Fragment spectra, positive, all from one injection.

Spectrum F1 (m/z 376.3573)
DOMINANT [50-100%]: 107.0493 [C7H7O+], 376.3562 [C25H46NO+ precursor]
INTERMEDIATE [15-50%]: 58.0658 [C3H8N+], 268.2991
MINOR [0-15%]: 270.3145
Identity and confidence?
Likely formula C25H46NO ([M]+, ion C25H46NO+). Observed at 7.2 min.
Chance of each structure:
  CCCCCCCCCCCCCCCC[N+](C)(C)Cc1cccc(O)c1 as [M]+ (in silico): 0.13
  4-[(octadecylamino)methyl]phenol, CCCCCCCCCCCCCCCCCCNCc1ccc(O)cc1 as [M+H]+: 0.10
  not listed: 0.77

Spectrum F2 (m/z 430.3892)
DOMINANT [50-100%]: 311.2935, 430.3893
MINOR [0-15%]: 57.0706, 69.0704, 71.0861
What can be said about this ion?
Composition C25H52NO4+; not identified further. Observed at 7.5 min.

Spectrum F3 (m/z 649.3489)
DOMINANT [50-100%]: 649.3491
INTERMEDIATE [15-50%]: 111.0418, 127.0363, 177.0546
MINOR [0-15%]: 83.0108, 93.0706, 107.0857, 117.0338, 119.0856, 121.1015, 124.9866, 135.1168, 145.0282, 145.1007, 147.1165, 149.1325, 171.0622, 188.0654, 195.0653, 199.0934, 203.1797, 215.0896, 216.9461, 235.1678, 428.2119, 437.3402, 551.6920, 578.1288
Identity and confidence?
Low-mass fragments fit 149.1325 C11H17+, 135.1168 C10H15+, 121.1015 C9H13+, 119.0856 C9H11+, 107.0857 C8H11+. Observed at 7.6 min.

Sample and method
MS platform: Q Exactive Plus
Run details: setting: city: Ladera Ranch; method: C18 reverse phase, positive mode, Q Exactive Plus; state: CA; material: backyard soil; extract: methanol/dichloromethane/ethyl acetate/acetonitrile 1:1:1:1
Project: Universtiy of Oklahoma USA soils 2019
Tags: soil, citizen science
Repository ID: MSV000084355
